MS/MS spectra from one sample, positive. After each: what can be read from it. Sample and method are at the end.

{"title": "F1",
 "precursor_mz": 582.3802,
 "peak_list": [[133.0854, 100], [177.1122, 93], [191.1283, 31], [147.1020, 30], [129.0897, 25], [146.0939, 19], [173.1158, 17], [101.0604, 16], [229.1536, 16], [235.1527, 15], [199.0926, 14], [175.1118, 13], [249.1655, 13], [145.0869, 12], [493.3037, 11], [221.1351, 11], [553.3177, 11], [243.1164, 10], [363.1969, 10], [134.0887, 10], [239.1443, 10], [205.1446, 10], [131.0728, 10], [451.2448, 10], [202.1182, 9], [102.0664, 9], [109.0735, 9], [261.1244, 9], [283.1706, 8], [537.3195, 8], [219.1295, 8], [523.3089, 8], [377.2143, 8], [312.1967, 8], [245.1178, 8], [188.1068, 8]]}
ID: Fragments with one fitting formula: 133.0854 C6H13O3+. Observed at 7.1 min.

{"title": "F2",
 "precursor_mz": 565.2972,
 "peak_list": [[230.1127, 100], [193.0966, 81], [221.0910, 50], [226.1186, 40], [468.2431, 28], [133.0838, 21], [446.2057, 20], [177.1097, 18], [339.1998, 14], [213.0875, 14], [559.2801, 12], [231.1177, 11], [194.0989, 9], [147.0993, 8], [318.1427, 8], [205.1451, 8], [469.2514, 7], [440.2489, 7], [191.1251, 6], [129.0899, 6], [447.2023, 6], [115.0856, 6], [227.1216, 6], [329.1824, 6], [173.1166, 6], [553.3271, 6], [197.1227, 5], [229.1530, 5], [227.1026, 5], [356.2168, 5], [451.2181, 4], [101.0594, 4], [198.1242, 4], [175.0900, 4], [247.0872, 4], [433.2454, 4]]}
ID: Fragments with one fitting formula: 173.1166 C9H17O3+, 115.0856 C5H11N2O+. Observed at 7.2 min.

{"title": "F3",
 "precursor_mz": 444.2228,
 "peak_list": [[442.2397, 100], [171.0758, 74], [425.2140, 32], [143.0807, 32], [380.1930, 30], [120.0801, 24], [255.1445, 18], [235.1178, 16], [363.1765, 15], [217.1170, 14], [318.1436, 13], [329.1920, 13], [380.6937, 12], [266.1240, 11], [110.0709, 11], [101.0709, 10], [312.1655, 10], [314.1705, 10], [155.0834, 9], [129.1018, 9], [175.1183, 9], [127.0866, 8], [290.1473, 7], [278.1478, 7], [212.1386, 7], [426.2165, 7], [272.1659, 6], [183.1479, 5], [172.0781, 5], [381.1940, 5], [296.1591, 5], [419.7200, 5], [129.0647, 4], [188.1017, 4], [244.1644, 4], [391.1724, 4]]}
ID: Fragments with one fitting formula: 171.0758 C7H11N2O3+, 143.0807 C6H11N2O2+, 129.1018 C6H13N2O+, 127.0866 C6H11N2O+, 120.0801 C8H10N+, 101.0709 C4H9N2O+. Observed at 3.8 min.

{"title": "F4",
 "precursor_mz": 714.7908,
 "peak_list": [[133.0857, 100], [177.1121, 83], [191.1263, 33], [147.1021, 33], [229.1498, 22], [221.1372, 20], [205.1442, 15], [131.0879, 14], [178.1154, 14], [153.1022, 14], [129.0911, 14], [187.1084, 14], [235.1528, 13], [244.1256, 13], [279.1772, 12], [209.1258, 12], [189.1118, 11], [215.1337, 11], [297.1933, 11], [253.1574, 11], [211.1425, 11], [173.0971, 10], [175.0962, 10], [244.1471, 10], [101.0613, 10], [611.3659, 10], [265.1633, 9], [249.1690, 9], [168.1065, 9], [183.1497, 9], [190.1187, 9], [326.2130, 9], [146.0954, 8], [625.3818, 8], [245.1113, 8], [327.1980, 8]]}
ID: Fragments with one fitting formula: 153.1022 C8H13N2O+, 146.0954 C10H12N+, 133.0857 C6H13O3+, 129.0911 C7H13O2+. Observed at 7.0 min.

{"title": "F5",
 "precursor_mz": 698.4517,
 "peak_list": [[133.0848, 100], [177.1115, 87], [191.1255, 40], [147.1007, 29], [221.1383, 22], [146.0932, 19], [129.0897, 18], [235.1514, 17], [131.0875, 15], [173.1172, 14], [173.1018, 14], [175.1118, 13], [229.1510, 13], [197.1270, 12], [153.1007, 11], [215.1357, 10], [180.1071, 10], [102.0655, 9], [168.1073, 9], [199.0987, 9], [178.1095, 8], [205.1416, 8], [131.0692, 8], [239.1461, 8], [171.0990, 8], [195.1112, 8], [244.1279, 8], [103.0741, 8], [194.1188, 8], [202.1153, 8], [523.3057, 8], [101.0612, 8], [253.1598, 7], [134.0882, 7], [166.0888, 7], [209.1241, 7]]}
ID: Fragments with one fitting formula: 173.1172 C9H17O3+, 173.1018 C6H13N4O2+, 102.0655 C3H8N3O+. Observed at 7.0 min.

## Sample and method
Source: Cutibacterium acnes
Acquired on: maXis
Sample metadata: treatment: monoculture; medium: BHI liquid medium; setting: anaerobic culture; strain: KPA171202; method: C18 reversed phase, ESI positive, maXis Q-TOF; material: culture supernatant XAD16 extract
Project: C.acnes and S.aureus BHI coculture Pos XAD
